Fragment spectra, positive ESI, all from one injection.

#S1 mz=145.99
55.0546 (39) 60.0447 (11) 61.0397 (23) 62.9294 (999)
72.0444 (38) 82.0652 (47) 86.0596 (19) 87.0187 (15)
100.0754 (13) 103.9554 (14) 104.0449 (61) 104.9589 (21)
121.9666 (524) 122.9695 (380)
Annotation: Reads as inorganic or metal-containing ion. Confidence 0.80. It comes off at 4.7 min.

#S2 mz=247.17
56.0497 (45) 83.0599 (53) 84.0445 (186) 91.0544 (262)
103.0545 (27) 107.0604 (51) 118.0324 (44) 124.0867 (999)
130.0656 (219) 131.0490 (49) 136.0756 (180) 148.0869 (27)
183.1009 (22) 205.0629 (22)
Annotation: Possibly a dimer of the ion at 124.0867. By mass alone: 91.0544 C7H7+. Often a marker: 91.0544 (benzyl or tropylium); isomers are possible. It comes off at 4.7 min.

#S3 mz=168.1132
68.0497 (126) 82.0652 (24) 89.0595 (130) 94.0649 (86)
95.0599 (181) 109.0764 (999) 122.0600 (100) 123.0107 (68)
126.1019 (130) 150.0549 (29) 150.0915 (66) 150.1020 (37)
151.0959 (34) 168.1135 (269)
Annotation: By mass alone: 122.0600 C7H8NO+, 109.0764 C6H9N2+, 95.0599 C5H7N2+, 94.0649 C6H8N+, 89.0595 C4H9O2+, 68.0497 C4H6N+. It comes off at 4.7 min.

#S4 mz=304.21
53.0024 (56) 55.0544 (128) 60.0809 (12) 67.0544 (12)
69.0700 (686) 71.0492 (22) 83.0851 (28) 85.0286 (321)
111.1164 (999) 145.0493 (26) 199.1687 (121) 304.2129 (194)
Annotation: By mass alone: 111.1164 C8H15+, 85.0286 C4H5O2+, 69.0700 C5H9+, 55.0544 C4H7+. Often a marker: 85.0286 (the acylcarnitine marker); isomers are possible. It comes off at 4.7 min.

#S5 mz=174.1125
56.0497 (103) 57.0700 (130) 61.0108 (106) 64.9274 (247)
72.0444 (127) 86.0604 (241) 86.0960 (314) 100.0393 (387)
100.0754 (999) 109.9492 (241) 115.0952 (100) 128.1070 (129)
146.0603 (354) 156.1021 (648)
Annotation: By mass alone: 156.1021 C8H14NO2+, 128.1070 C7H14NO+, 100.0754 C5H10NO+, 100.0393 C4H6NO2+, 86.0960 C5H12N+, 86.0604 C4H8NO+, 72.0444 C3H6NO+, 57.0700 C4H9+, 56.0497 C3H6N+. Often a marker: 86.0960 (leucine or isoleucine immonium); isomers are possible. It comes off at 4.7 min.

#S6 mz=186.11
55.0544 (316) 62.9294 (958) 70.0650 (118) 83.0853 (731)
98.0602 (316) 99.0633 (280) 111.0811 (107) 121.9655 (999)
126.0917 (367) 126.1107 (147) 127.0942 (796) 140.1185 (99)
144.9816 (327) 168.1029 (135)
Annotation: By mass alone: 140.1185 C7H14N3+. It comes off at 4.7 min.

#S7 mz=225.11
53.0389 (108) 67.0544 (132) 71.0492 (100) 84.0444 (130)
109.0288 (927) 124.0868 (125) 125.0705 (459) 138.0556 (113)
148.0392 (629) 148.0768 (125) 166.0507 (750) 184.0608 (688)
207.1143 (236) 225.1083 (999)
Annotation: By mass alone: 124.0868 C6H10N3+, 71.0492 C4H7O+, 67.0544 C5H7+, 53.0389 C4H5+. It comes off at 4.7 min.

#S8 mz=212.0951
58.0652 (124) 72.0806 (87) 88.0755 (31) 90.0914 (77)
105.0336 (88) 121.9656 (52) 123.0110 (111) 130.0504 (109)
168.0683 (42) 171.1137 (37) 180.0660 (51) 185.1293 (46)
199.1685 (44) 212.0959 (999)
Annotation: By mass alone: 90.0914 C4H12NO+, 88.0755 C4H10NO+, 72.0806 C4H10N+, 58.0652 C3H8N+. It comes off at 4.8 min.

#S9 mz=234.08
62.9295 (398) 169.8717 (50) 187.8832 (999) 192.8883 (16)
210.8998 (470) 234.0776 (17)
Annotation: Reads as inorganic or metal-containing ion. Confidence 0.80. It comes off at 4.8 min.

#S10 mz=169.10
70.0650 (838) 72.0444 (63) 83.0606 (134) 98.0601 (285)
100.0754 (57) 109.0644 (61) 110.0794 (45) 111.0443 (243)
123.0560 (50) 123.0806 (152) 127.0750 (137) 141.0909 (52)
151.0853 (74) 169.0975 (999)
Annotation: No annotation. It comes off at 4.8 min.

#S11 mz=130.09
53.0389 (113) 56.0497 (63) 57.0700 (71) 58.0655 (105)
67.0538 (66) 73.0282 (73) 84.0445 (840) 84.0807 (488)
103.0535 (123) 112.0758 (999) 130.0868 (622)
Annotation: Not annotated. It comes off at 4.8 min.

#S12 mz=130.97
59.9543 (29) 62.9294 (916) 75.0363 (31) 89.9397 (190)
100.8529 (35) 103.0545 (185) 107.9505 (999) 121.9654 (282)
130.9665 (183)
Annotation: Reads as inorganic or metal-containing ion. Confidence 0.80. It comes off at 4.8 min.

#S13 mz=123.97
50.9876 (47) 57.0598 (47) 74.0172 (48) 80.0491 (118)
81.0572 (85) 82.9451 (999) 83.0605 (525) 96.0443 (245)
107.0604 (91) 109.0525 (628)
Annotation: No annotation. It comes off at 4.8 min.

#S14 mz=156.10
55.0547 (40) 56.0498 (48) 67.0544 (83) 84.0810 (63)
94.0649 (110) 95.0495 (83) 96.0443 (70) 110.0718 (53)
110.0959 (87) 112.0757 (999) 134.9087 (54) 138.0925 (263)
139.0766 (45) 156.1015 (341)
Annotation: By mass alone: 112.0757 C6H10NO+, 110.0959 C7H12N+, 96.0443 C5H6NO+, 94.0649 C6H8N+, 84.0810 C5H10N+. It comes off at 4.8 min.

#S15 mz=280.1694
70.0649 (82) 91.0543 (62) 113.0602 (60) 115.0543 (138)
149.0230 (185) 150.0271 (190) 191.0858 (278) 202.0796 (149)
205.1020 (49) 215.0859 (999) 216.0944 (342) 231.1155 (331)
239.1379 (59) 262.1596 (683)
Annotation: By mass alone: 115.0543 C9H7+, 91.0543 C7H7+, 70.0649 C4H8N+. It comes off at 4.8 min.

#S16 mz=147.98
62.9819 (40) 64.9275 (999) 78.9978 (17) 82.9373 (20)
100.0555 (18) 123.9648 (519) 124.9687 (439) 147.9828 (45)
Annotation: Reads as inorganic or metal-containing ion. Confidence 0.80. It comes off at 4.8 min.

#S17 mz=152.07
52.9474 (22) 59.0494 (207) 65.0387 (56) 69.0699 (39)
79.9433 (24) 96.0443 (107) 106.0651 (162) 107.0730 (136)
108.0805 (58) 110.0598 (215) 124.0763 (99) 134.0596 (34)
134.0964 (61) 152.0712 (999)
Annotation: By mass alone: 134.0596 C8H8NO+, 124.0763 C7H10NO+, 110.0598 C6H8NO+, 108.0805 C7H10N+, 106.0651 C7H8N+, 96.0443 C5H6NO+, 69.0699 C5H9+, 65.0387 C5H5+, 59.0494 C3H7O+. It comes off at 4.8 min.

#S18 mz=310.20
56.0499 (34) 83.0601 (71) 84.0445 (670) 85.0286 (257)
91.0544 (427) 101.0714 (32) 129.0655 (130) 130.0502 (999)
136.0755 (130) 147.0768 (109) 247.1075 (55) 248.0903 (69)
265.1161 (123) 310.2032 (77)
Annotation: By mass alone: 136.0755 C8H10NO+, 130.0502 C5H8NO3+, 91.0544 C7H7+, 85.0286 C4H5O2+, 84.0445 C4H6NO+, 83.0601 C4H7N2+. Often a marker: 91.0544 (benzyl or tropylium), 84.0445 (glutamate or glutamine fragment); isomers are possible. It comes off at 4.8 min.

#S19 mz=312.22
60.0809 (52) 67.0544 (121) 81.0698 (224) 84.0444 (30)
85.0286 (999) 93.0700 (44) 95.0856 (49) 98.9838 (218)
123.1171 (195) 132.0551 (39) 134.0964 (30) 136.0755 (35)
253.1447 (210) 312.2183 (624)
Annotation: By mass alone: 123.1171 C9H15+, 85.0286 C4H5O2+, 81.0698 C6H9+, 67.0544 C5H7+, 60.0809 C3H10N+. Often a marker: 85.0286 (the acylcarnitine marker); isomers are possible. It comes off at 4.8 min.

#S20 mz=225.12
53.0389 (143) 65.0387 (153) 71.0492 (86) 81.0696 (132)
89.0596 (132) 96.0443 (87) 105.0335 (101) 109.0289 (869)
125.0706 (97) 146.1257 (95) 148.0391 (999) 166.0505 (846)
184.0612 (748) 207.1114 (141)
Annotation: By mass alone: 89.0596 C4H9O2+, 81.0696 C6H9+, 71.0492 C4H7O+, 53.0389 C4H5+. It comes off at 4.8 min.

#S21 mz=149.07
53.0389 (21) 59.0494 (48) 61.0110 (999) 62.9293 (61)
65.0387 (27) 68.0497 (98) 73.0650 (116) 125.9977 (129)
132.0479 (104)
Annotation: By mass alone: 73.0650 C4H9O+, 68.0497 C4H6N+. It comes off at 4.9 min.

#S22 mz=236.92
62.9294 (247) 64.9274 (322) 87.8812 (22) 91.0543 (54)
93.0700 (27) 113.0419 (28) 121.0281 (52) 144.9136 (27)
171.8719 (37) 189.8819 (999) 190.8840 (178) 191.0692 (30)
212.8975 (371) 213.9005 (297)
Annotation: Reads as inorganic or metal-containing ion. Confidence 0.80. It comes off at 4.9 min.

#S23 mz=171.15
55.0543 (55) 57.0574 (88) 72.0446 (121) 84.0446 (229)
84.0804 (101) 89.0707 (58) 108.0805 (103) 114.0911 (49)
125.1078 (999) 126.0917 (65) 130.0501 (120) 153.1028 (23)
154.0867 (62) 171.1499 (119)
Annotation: By mass alone: 126.0917 C7H12NO+, 125.1078 C7H13N2+, 89.0707 C3H9N2O+, 84.0804 C5H10N+, 84.0446 C4H6NO+, 72.0446 C3H6NO+, 55.0543 C4H7+. Often a marker: 84.0446 (glutamate or glutamine fragment); isomers are possible. It comes off at 4.9 min.

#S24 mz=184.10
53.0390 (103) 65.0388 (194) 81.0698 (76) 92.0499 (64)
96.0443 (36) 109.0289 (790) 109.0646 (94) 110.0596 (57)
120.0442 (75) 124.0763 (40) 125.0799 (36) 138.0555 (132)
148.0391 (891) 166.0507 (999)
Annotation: No confident match or formula. It comes off at 4.9 min.

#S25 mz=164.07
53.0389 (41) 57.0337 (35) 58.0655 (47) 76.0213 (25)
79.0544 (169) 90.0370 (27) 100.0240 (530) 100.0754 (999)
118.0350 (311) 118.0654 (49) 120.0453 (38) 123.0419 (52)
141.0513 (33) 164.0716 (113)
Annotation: By mass alone: 100.0754 C5H10NO+, 79.0544 C6H7+. It comes off at 4.9 min.

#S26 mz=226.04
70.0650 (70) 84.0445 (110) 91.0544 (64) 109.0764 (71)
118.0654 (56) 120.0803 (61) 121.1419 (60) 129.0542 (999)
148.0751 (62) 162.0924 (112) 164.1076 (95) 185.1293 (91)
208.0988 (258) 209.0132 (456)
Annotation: By mass alone: 118.0654 C8H8N+, 109.0764 C6H9N2+, 84.0445 C4H6NO+. It comes off at 4.9 min.

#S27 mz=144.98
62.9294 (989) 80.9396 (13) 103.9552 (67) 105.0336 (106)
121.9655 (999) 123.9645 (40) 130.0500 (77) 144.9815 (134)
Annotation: Reads as inorganic or metal-containing ion. Confidence 0.80. It comes off at 4.9 min.

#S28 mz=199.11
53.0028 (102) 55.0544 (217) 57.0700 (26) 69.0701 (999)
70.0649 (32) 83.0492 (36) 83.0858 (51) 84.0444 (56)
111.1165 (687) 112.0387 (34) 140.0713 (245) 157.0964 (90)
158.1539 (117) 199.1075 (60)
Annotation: By mass alone: 111.1165 C8H15+, 83.0858 C6H11+, 69.0701 C5H9+, 55.0544 C4H7+. It comes off at 5.0 min.

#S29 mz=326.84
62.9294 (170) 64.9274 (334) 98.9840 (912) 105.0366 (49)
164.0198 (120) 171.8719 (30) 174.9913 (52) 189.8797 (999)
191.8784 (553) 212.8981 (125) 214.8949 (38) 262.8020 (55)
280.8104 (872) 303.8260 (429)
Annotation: Reads as inorganic or metal-containing ion. Confidence 0.80. It comes off at 5.0 min.

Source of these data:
Sample origin: Homo sapiens
Mass spectrometer: Q Exactive
Smoking: ExSmoker
Method: pHILIC, Q Exactive, positive mode MS/MS
Material: urine
Extract: chloroform/methanol/water (1:3:1)
Clinical group: resistant hypertension patients
Title: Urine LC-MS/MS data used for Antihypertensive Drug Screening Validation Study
